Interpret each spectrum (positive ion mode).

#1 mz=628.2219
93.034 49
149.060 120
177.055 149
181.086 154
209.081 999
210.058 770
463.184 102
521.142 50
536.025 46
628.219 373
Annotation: C28H38NO15+; most likely C28H34O15 as [M+NH4]+. No structure assigned. A better scan would help confirm this. Elutes at 268 s.
Fragment ions: 628.219 precursor; 209.081 C11H13O4+; 181.086 C10H13O3+; 177.055 C10H9O3+; 149.060 C9H9O2+; 93.034 C6H5O+

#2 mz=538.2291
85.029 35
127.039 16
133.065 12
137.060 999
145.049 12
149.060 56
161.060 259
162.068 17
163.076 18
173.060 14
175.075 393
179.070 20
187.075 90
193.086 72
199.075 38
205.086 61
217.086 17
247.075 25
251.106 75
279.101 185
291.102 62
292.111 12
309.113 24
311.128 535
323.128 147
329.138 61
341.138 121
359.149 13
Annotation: [M+NH4]+ of C26H32O11; a weak lead is COc1cc(C2Oc3c(OC)cc(C=CCO)cc3C2COC2OC(CO)C(O)C(O)C2O)ccc1O or something close to it. Likely class: 2-arylbenzofuran flavonoids. Elutes at 269 s.
Fragment ions: 341.138 C20H21O5+; 329.138 C19H21O5+; 311.128 C19H19O4+; 291.102 C19H15O3+; 279.101 C18H15O3+; 251.106 C17H15O2+; 205.086 C12H13O3+; 193.086 C11H13O3+; 187.075 C12H11O2+; 175.075 C11H11O2+; 161.060 C10H9O2+; 149.060 C9H9O2+; 137.060 C8H9O2+
Structure candidates for C26H32O11 [M+NH4]+, most likely first: Dehydrodiconiferyl alcohol 4-O-beta-D-glucopyranoside, COc1cc(C2Oc3c(OC)cc(C=CCO)cc3C2CO)ccc1OC1OC(CO)C(O)C(O)C1O 0.30; COc1cc(C2Oc3c(OC)cc(C=CCO)cc3C2COC2OC(CO)C(O)C(O)C2O)ccc1O 0.05; COc1cc(C2Oc3c(OC)cc(C=CCOC4OC(CO)C(O)C(O)C4O)cc3C2CO)ccc1O 0.05; other 0.60

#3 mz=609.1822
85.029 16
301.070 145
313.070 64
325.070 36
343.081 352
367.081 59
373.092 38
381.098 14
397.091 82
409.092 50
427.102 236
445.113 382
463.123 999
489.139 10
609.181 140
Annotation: [M+H]+ of C28H32O15; a weak lead is COc1cc(-c2cc(=O)c3c(O)c(C4OC(CO)C(O)C(O)C4OC4OC(C)C(O)C(O)C4O)c(O)cc3o2)ccc1O or something close to it. Elutes at 270 s.
Fragment ions: 609.181 precursor; 463.123 C22H23O11+; 445.113 C22H21O10+; 427.102 C22H19O9+; 397.091 C21H17O8+; 367.081 C20H15O7+; 343.081 C18H15O7+; 313.070 C17H13O6+; 301.070 C16H13O6+

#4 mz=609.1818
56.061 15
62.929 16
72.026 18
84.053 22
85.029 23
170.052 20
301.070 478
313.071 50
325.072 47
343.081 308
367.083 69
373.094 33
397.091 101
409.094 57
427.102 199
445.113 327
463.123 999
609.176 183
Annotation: [M+H]+ of C28H32O15; a weak lead is COc1cc(-c2cc(=O)c3c(O)c(C4OC(CO)C(O)C(O)C4OC4OC(C)C(O)C(O)C4O)c(O)cc3o2)ccc1O or something close to it. Elutes at 272 s.
Fragment ions: 609.176 precursor; 463.123 C22H23O11+; 445.113 C22H21O10+; 427.102 C22H19O9+; 397.091 C21H17O8+; 367.083 C20H15O7+; 343.081 C18H15O7+; 325.072 C18H13O6+; 313.071 C17H13O6+; 301.070 C16H13O6+

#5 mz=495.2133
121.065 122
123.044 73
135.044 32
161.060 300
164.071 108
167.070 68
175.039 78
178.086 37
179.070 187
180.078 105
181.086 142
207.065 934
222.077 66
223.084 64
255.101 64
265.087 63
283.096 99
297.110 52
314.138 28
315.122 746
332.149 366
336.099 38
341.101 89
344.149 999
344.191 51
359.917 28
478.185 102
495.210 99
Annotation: C27H31N2O7+; most likely C27H30N2O7 as [M+H]+. No structure assigned. Elutes at 272 s.
Fragment ions: 495.210 precursor; 478.185 C27H28NO7+ loss of NH3; 344.149 C19H22NO5+; 341.101 C19H17O6+; 332.149 C18H22NO5+; 315.122 C18H19O5+; 283.096 C17H15O4+; 265.087 C17H13O3+; 255.101 C16H15O3+; 222.077 C11H12NO4+; 207.065 C11H11O4+; 181.086 C10H13O3+; 180.078 C10H12O3+•; 179.070 C10H11O3+; 175.039 C10H7O3+; 167.070 C9H11O3+; 164.071 C9H10NO2+; 161.060 C10H9O2+; 123.044 C7H7O2+; 121.065 C8H9O+

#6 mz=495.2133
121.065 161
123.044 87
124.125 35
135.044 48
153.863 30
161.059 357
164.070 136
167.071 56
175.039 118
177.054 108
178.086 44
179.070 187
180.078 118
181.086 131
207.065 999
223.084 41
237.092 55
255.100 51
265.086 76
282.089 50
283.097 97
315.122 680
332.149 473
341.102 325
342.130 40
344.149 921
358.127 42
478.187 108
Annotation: C27H31N2O7+; most likely C27H30N2O7 as [M+H]+. No structure assigned. Elutes at 274 s.
Fragment ions: 478.187 C27H28NO7+ loss of NH3; 344.149 C19H22NO5+; 341.102 C19H17O6+; 332.149 C18H22NO5+; 315.122 C18H19O5+; 283.097 C17H15O4+; 265.086 C17H13O3+; 237.092 C16H13O2+; 207.065 C11H11O4+; 181.086 C10H13O3+; 180.078 C10H12O3+•; 179.070 C10H11O3+; 178.086 C10H12NO2+; 177.054 C10H9O3+; 175.039 C10H7O3+; 167.071 C9H11O3+; 164.070 C9H10NO2+; 161.059 C10H9O2+; 135.044 C8H7O2+; 123.044 C7H7O2+; 121.065 C8H9O+

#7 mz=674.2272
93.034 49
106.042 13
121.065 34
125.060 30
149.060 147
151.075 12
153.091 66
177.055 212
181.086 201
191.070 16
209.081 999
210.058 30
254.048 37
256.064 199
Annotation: Tentative composition C33H40NO12S+. Elutes at 275 s.
Fragment ions: 256.064 C11H14NO4S+; 209.081 C11H13O4+; 181.086 C10H13O3+; 177.055 C10H9O3+; 153.091 C9H13O2+; 149.060 C9H9O2+; 93.034 C6H5O+

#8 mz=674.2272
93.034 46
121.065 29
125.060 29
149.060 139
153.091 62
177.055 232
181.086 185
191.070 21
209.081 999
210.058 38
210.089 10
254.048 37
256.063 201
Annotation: Tentative composition C33H40NO12S+. Elutes at 276 s.
Fragment ions: 256.063 C11H14NO4S+; 209.081 C11H13O4+; 181.086 C10H13O3+; 177.055 C10H9O3+; 153.091 C9H13O2+; 149.060 C9H9O2+; 93.034 C6H5O+

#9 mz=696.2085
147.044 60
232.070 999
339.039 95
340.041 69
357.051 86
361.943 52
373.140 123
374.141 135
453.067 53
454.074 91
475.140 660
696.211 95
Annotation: Tentative composition C33H39NNaO12S+. Another ion of the same compound would help confirm this. Elutes at 277 s.
Fragment ions: 696.211 precursor; 454.074 C20H17NNaO10+; 361.943 C8H5NNaO12S+; 357.051 C11H17O11S+; 339.039 C11H15O10S+; 232.070 C11H13NaO4+•; 147.044 C9H7O2+

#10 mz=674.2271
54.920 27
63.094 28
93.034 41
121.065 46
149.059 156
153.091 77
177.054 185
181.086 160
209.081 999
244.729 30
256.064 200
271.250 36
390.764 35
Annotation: Tentative composition C33H40NO12S+. Elutes at 278 s.
Fragment ions: 256.064 C11H14NO4S+; 209.081 C11H13O4+; 181.086 C10H13O3+; 177.054 C10H9O3+; 153.091 C9H13O2+; 149.059 C9H9O2+; 121.065 C8H9O+; 93.034 C6H5O+

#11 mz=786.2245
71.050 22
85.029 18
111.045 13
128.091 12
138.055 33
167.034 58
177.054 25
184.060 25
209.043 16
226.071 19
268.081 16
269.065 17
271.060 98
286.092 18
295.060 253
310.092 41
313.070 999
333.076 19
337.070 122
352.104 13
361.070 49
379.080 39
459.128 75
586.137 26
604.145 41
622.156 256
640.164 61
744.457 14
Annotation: C37H40NO18+; most likely C37H39NO18 as [M+H]+. No structure assigned. Likely class: Flavonoids. Elutes at 279 s.
Fragment ions: 622.156 C31H28NO13+; 604.145 C31H26NO12+; 459.128 C23H23O10+; 361.070 C21H13O6+; 337.070 C19H13O6+; 313.070 C17H13O6+; 310.092 C14H16NO7+; 295.060 C17H11O5+; 271.060 C15H11O5+; 167.034 C8H7O4+

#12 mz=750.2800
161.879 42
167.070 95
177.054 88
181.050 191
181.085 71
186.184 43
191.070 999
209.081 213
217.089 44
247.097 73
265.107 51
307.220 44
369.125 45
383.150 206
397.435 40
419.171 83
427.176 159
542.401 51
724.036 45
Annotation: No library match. No confident formula. Elutes at 279 s.

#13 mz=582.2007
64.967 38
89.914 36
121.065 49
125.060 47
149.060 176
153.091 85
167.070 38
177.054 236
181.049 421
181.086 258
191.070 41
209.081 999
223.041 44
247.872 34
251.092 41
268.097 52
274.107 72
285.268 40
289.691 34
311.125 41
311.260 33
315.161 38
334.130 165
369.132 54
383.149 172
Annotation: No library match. Candidate ion formulas, none certain: C27H36NO11S+ (score 0.14, explains 94%). Elutes at 280 s.

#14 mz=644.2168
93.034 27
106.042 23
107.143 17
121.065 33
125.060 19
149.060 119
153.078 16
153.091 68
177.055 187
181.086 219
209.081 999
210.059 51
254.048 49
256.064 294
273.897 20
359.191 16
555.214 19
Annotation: C28H38NO16+; most likely C28H34O16 as [M+NH4]+. No structure assigned. A better scan would help confirm this. Elutes at 280 s.
Fragment ions: 209.081 C11H13O4+; 181.086 C10H13O3+; 177.055 C10H9O3+; 153.091 C9H13O2+; 149.060 C9H9O2+

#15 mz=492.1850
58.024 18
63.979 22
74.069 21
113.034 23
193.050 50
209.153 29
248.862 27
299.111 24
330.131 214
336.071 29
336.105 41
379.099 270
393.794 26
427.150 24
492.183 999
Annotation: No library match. Candidate ion formulas, none certain: C22H31NNaO10+ (score 0.41, explains 75%). Neutral losses: C6H10O5 to 330.131. Small ions: 113.034 C4H5N2O2+. Elutes at 280 s.

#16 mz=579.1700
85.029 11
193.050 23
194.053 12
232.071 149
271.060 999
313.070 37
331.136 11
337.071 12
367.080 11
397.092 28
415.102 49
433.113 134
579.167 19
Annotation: C27H31O14+; most likely C27H30O14 as [M+H]+. No structure assigned. Elutes at 283 s.
Fragment ions: 579.167 precursor; 433.113 C21H21O10+; 415.102 C21H19O9+; 271.060 C15H11O5+
Structure candidates for C27H30O14 [M+H]+, most likely first: Vitexin-2''-O-rhamnoside, CC1OC(OC2C(c3c(O)cc(O)c4c(=O)cc(-c5ccc(O)cc5)oc34)OC(CO)C(O)C2O)C(O)C(O)C1O 0.15; other 0.85

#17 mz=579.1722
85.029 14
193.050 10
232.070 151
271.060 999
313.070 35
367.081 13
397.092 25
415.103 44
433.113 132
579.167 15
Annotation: C27H31O14+; most likely C27H30O14 as [M+H]+. No structure assigned. Elutes at 283 s.
Fragment ions: 579.167 precursor; 433.113 C21H21O10+; 415.103 C21H19O9+; 271.060 C15H11O5+
Structure candidates for C27H30O14 [M+H]+, most likely first: Vitexin-2''-O-rhamnoside, CC1OC(OC2C(c3c(O)cc(O)c4c(=O)cc(-c5ccc(O)cc5)oc34)OC(CO)C(O)C2O)C(O)C(O)C1O 0.15; other 0.85

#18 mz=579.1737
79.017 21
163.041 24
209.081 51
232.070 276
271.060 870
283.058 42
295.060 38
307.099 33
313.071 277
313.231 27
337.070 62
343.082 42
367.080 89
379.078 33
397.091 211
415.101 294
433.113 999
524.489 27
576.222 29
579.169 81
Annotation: C27H31O14+; most likely C27H30O14 as [M+H]+. No structure assigned. Elutes at 285 s.
Fragment ions: 579.169 precursor; 433.113 C21H21O10+; 415.101 C21H19O9+; 397.091 C21H17O8+; 367.080 C20H15O7+; 343.082 C18H15O7+; 337.070 C19H13O6+; 313.071 C17H13O6+; 271.060 C15H11O5+; 209.081 C11H13O4+
Structure candidates for C27H30O14 [M+H]+, most likely first: Vitexin-2''-O-rhamnoside, CC1OC(OC2C(c3c(O)cc(O)c4c(=O)cc(-c5ccc(O)cc5)oc34)OC(CO)C(O)C2O)C(O)C(O)C1O 0.15; other 0.85

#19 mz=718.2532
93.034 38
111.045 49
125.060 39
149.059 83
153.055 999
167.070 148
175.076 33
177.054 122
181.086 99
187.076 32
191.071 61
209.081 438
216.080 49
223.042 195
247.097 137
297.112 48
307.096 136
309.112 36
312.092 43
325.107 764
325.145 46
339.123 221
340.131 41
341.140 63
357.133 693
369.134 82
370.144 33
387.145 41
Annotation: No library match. Candidate ion formulas, none certain: C29H45NNaO18+ (score 0.46, explains 100%); C31H44NO18+ (score 0.10, explains 97%). Elutes at 285 s.

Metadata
Organism: Piper nigrum
Acquired on: Orbitrap Fusion
Material: leaf
Setting: botanical garden, adult live plants
Title: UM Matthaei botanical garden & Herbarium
Keywords: Plant peptides
